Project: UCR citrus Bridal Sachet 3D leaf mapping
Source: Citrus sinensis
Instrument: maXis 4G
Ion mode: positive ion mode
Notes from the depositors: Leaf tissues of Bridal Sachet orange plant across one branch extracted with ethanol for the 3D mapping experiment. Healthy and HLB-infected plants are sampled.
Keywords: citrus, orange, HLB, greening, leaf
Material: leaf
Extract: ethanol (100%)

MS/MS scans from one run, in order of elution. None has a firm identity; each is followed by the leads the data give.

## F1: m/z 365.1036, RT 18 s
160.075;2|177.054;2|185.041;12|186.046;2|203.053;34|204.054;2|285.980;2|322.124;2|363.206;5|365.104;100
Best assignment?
Best ion formula, uncertain: C12H22NaO11+. Confidence 0.88.
Annotated peaks: 177.054 C10H9O3+ (C2H13NaO8 lost); 185.041 C6H10NaO5+ (C6H12O6 lost); 203.053 C6H12NaO6+ (C6H10O5 lost); 365.104 C12H22NaO11+ precursor

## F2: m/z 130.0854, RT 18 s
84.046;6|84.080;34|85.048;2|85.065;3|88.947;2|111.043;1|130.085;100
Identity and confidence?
Likely formula C6H11NO2 ([M+H]+, ion C6H12NO2+). Confidence 0.88.
Structure candidates for C6H11NO2 [M+H]+, most likely first: 0.26 Pipecolic acid, O=C(O)C1CCCCN1; 0.08 cycloleucine, NC1(C(=O)O)CCCC1; 0.03 N-Methyl-L-proline, CN1CCCC1C(=O)O; 0.63 none of these
Annotated peaks: 84.080 C5H10N+ (CH2O2 lost); 85.065 C5H9O+ (CH3NO lost); 130.085 C6H12NO2+ precursor

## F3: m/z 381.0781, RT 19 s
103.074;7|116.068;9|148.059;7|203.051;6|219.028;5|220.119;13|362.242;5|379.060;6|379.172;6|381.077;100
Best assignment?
Best ion formula, uncertain: C12H22KO11+. This ion alone may not settle the call.

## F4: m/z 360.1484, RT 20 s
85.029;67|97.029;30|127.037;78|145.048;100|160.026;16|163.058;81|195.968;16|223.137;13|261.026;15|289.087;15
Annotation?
Likely formula C12H22O11 ([M+NH4]+, ion C12H26NO11+).

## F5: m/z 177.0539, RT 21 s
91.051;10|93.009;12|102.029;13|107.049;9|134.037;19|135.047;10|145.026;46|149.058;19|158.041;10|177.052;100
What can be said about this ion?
Precursor loses CO to 149.058, CH4O to 145.026. Candidate ion formulas, none certain: C10H9O3+ (40% of fragment height). Assuming C10H9O3+: fragments: 149.058 C9H9O2+, 145.026 C9H5O2+, 107.049 C7H7O+. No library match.

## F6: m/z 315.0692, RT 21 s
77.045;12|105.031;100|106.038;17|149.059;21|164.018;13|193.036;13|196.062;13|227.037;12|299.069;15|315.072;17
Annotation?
Best ion formula, uncertain: C14H11N4O5+. A better scan would help confirm this.

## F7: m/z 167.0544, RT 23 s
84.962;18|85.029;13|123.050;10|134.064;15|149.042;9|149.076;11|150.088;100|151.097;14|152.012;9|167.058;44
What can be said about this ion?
Best ion formula, uncertain: C5H11O6+. A better scan would help confirm this. Much of the strong signal is not assigned to this ion.

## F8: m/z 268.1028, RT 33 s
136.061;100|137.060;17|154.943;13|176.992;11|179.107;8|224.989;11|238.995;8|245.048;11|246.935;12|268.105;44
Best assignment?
Likely formula C10H13N5O4 ([M+H]+, ion C10H14N5O4+). Class: Purine nucleosides. A better scan would help confirm this. Confidence 0.82.
Structure candidates for C10H13N5O4 [M+H]+, most likely first: 0.26 Adenosine, Nc1ncnc2c1ncn2C1OC(CO)C(O)C1O; 0.74 none of these
Annotated peaks: 136.061 C5H6N5+ (C5H8O4 lost); 268.105 C10H14N5O4+ precursor

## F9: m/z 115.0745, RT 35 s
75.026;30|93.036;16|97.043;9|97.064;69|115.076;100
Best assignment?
Likely formula C6H10O2 ([M+H]+, ion C6H11O2+). Confidence 0.85.
Annotated peaks: 97.064 C6H9O+ (H2O lost); 115.076 C6H11O2+ precursor

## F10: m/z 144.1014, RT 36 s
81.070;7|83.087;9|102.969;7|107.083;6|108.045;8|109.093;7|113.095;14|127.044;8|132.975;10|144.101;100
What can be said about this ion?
Best ion formula, uncertain: C7H14NO2+.

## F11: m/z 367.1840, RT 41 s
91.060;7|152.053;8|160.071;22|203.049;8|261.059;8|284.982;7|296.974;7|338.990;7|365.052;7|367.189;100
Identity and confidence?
The ion is C18H27N2O6+. A better scan would help confirm this.

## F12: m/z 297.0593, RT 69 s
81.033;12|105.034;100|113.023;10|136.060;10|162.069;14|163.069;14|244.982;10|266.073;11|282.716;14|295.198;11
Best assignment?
Likely formula C13H12O8 ([M+H]+, ion C13H13O8+). A better scan would help confirm this. Confidence 0.72.
Structure candidates for C13H12O8 [M+H]+, most likely first: 0.08 2-(2-benzoyloxy-2-oxoethyl)-2-hydroxybutanedioic acid, O=C(O)CC(O)(CC(=O)OC(=O)c1ccccc1)C(=O)O; 0.05 2-benzoyloxypropane-1,2,3-tricarboxylic acid, O=C(O)CC(CC(=O)O)(OC(=O)c1ccccc1)C(=O)O; 0.87 none of these
Annotated peaks: 81.033 C5H5O+; 105.034 C7H5O+ (C6H8O7 lost); 113.023 C5H5O3+ (C8H8O5 lost)

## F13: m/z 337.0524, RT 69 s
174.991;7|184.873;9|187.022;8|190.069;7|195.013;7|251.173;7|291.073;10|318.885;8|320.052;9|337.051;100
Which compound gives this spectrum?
The ion is C13H14NaO9+. This ion alone may not settle the call.

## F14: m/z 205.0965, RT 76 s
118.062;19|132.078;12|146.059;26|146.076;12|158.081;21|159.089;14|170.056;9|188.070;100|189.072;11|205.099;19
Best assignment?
Likely formula C11H12N2O2 ([M+H]+, ion C11H13N2O2+). Confidence 0.87.
Structure candidates for C11H12N2O2 [M+H]+, most likely first: 0.27 Tryptophan, NC(Cc1c[nH]c2ccccc12)C(=O)O; 0.73 none of these
Annotated peaks: 146.059 C9H8NO+ (C2H5NO lost); 188.070 C11H10NO2+ (NH3 lost); 205.099 C11H13N2O2+ precursor

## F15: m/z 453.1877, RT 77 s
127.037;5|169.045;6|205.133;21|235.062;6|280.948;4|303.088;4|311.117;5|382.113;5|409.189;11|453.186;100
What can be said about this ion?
Likely formula C21H28N2O9 ([M+H]+, ion C21H29N2O9+). A better scan would help confirm this. Confidence 0.90.
Structure candidates for C21H28N2O9 [M+H]+, most likely first: 0.10 CN(C)CCc1c[nH]c2ccc(OC3OC(COC(=O)CC(=O)O)C(O)C(O)C3O)cc12 (in silico); 0.05 CN(C)CCc1c[nH]c2cccc(OC3OC(COC(=O)CC(=O)O)C(O)C(O)C3O)c12 (in silico); 0.85 none of these
Annotated peaks: 127.037 C6H7O3+; 169.045 C3H9N2O6+; 205.133 C12H17N2O+; 382.113 C17H20NO9+ (C4H9N lost); 453.186 C21H29N2O9+ precursor

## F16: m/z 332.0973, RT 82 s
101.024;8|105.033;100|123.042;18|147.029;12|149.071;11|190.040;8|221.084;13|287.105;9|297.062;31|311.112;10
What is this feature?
Likely formula C13H14O9 ([M+NH4]+, ion C13H18NO9+). A better scan would help confirm this. Confidence 0.93.
Structure candidates for C13H14O9 [M+NH4]+, most likely first: 0.45 2-benzoyloxy-3,4,5-trihydroxyhexanedioic acid, O=C(OC(C(=O)O)C(O)C(O)C(O)C(=O)O)c1ccccc1; 0.04 O=C(OC(C(O)C(=O)O)C(O)C(O)C(=O)O)c1ccccc1 (in silico); 0.51 none of these
Annotated peaks: 101.024 C4H5O3+; 105.033 C7H5O+; 147.029 C5H7O5+ (C8H11NO4 lost); 297.062 C13H13O8+ (H2O + NH3 lost)

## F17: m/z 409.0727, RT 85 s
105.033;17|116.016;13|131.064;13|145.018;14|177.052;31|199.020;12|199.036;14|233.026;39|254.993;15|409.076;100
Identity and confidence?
The ion is C16H18NaO11+. A better scan would help confirm this.

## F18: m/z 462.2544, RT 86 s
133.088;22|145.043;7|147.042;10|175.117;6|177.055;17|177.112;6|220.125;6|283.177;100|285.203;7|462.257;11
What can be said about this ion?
The ion is C18H40NO12+. Class: Organooxygen compounds. A better scan would help confirm this. Confidence 0.97.
Annotated peaks: 177.055 C10H9O3+; 177.112 C8H17O4+; 285.203 C16H29O4+ (C2H11NO8 lost); 462.257 C18H40NO12+ precursor

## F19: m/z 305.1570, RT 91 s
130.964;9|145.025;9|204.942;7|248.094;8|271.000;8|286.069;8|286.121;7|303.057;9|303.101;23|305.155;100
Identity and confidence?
Best ion formula, uncertain: C12H26NaO7+. This ion alone may not settle the call.

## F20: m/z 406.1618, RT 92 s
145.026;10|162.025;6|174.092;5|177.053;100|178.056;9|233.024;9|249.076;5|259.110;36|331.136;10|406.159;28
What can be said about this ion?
The ion is C24H24NO5+. A better scan would help confirm this. Confidence 0.90.
Annotated peaks: 174.092 C11H12NO+; 177.053 C10H9O3+; 249.076 C13H13O5+ (C11H11N lost); 259.110 C19H15O+ (C5H9NO4 lost); 406.159 C24H24NO5+ precursor

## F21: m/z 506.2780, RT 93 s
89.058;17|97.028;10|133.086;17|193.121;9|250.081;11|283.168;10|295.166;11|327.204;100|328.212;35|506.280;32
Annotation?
The ion is C20H44NO13+. Class: Organooxygen compounds. A better scan would help confirm this. Confidence 0.92.
Annotated peaks: 89.058 C4H9O2+; 97.028 C5H5O2+; 133.086 C6H13O3+; 193.121 C12H17O2+; 328.212 C17H30NO5+ (C3H14O8 lost); 506.280 C20H44NO13+ precursor

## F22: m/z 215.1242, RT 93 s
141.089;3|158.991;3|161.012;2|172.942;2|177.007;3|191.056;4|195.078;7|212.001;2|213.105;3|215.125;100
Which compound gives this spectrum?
Best ion formula, uncertain: C9H20NaO4+. This ion alone may not settle the call.

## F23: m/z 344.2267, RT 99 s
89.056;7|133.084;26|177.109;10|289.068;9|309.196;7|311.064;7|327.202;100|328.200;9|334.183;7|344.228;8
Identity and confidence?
Likely heptaethylene glycol, OCCOCCOCCOCCOCCOCCOCCO (C14H30O8, [M+NH4]+). A better scan would help confirm this. Confidence 0.89.
Structure candidates for C14H30O8 [M+NH4]+, most likely first: 0.89 heptaethylene glycol, OCCOCCOCCOCCOCCOCCOCCO; 0.11 none of these
Annotated peaks: 133.084 C6H13O3+ from *CCOCCOCCO; 327.202 C14H31O8+ (NH3 lost); 344.228 C14H34NO8+ precursor

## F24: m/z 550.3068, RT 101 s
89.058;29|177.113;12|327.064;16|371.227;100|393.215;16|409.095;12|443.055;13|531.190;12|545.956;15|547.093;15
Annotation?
The ion is C22H48NO14+. A better scan would help confirm this.

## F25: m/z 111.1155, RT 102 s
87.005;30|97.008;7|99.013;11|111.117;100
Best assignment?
Best ion formula, uncertain: C8H15+. A better scan would help confirm this.

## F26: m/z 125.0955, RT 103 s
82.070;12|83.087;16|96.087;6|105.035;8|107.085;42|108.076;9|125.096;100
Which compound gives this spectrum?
Best ion formula, uncertain: C8H13O+.

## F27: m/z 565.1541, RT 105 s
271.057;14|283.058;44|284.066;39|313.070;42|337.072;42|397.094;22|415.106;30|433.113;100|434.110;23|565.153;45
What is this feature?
[M+H]+ of C26H28O14; a weak lead is O=c1cc(-c2ccc(O)cc2)oc2c(C3OC(CO)C(O)C(O)C3OC3OC(CO)C(O)C3O)c(O)cc(O)c12 or something close to it. Confidence 0.52.
Structure candidates for C26H28O14 [M+H]+, most likely first: 0.10 Isovitexin 2''-O-arabinoside, O=c1cc(-c2ccc(O)cc2)oc2cc(O)c(C3OC(CO)C(O)C(O)C3OC3OCC(O)C(O)C3O)c(O)c12; 0.06 O=c1cc(-c2ccc(O)cc2)oc2c(C3OC(CO)C(O)C(O)C3OC3OCC(O)C(O)C3O)c(O)cc(O)c12; 0.04 O=c1cc(-c2ccc(O)cc2)oc2c(C3OC(CO)C(O)C(O)C3OC3OC(CO)C(O)C3O)c(O)cc(O)c12; 0.80 none of these
Annotated peaks: 271.057 C15H11O5+; 283.058 C16H11O5+; 313.070 C17H13O6+; 337.072 C19H13O6+; 415.106 C14H23O14+ (C12H6 lost); 433.113 C21H21O10+ (C5H8O4 lost); 565.153 C26H29O14+ precursor

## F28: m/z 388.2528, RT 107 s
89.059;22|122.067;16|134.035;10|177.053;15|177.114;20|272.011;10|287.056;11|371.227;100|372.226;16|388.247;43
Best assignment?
The ion is C16H38NO9+. Class: Organooxygen compounds. A better scan would help confirm this. Confidence 0.97.
Annotated peaks: 89.059 C4H9O2+; 177.053 C10H9O3+; 371.227 C16H35O9+ (NH3 lost)

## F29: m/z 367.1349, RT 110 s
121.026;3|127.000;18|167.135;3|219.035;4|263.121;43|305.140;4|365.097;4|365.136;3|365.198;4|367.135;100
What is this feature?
The ion is C16H24NaO8+. A better scan would help confirm this.

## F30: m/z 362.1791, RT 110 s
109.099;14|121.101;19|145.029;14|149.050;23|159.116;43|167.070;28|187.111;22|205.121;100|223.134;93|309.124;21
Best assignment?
Likely formula C16H24O8 ([M+NH4]+, ion C16H28NO8+). A better scan would help confirm this. Confidence 0.81.
Annotated peaks: 121.101 C9H13+; 145.029 C9H5O2+; 159.116 C12H15+; 167.070 C9H11O3+ (C7H17NO5 lost); 187.111 C13H15O+ (C3H13NO7 lost); 205.121 C13H17O2+ (C3H11NO6 lost); 223.134 C13H19O3+ (C3H9NO5 lost)

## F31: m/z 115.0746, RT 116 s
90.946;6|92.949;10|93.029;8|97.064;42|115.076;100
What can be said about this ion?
Likely formula C6H10O2 ([M+H]+, ion C6H11O2+). Confidence 0.89.
Structure candidates for C6H10O2 [M+H]+, most likely first: 0.14 Cyclopentanecarboxylic acid, O=C(O)C1CCCC1; 0.04 5-Hexanolide, CC1CCCC(=O)O1; 0.04 Hexane-2,5-dione, CC(=O)CCC(C)=O; 0.03 Gamma-Caprolactone, CCC1CCC(=O)O1; 0.75 none of these
Annotated peaks: 97.064 C6H9O+ (H2O lost); 115.076 C6H11O2+ precursor

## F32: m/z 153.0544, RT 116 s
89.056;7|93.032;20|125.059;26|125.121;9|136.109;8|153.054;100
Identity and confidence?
Likely formula C8H8O3 ([M+H]+, ion C8H9O3+). Confidence 0.79.
Structure candidates for C8H8O3 [M+H]+, most likely first: 0.22 (5-methylidene-4-oxocyclopent-2-en-1-yl) acetate, C=C1C(=O)C=CC1OC(C)=O; 0.10 5-methoxy-4-oxocyclohexa-1,5-diene-1-carbaldehyde, COC1=CC(C=O)=CCC1=O; 0.05 3-Methoxy-2,5-toluquinone, COC1=CC(=O)C=C(C)C1=O; 0.03 3-(furan-2-yl)-3-methoxyprop-2-enal, COC(=CC=O)c1ccco1; 0.60 none of these
Annotated peaks: 93.032 C6H5O+ (C2H4O2 lost); 125.059 C7H9O2+ (CO lost); 153.054 C8H9O3+ precursor

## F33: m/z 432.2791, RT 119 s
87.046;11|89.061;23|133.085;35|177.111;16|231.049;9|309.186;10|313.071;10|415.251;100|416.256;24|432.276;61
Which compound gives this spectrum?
Likely Nonaethylene glycol, OCCOCCOCCOCCOCCOCCOCCOCCOCCO (C18H38O10, [M+NH4]+). A better scan would help confirm this. Confidence 0.81.
Structure candidates for C18H38O10 [M+NH4]+, most likely first: 0.81 Nonaethylene glycol, OCCOCCOCCOCCOCCOCCOCCOCCOCCO; 0.19 none of these
Annotated peaks: 89.061 C4H9O2+ from *CCOCCO; 133.085 C6H13O3+ from *CCOCCOCCO; 177.111 C8H17O4+ from *CCOCCOCCOCCO; 415.251 C18H39O10+ (NH3 lost); 432.276 C18H42NO10+ precursor

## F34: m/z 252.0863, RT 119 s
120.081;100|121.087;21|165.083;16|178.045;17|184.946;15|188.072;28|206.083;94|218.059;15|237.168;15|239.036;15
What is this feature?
The ion is C12H14NO5+. A better scan would help confirm this.
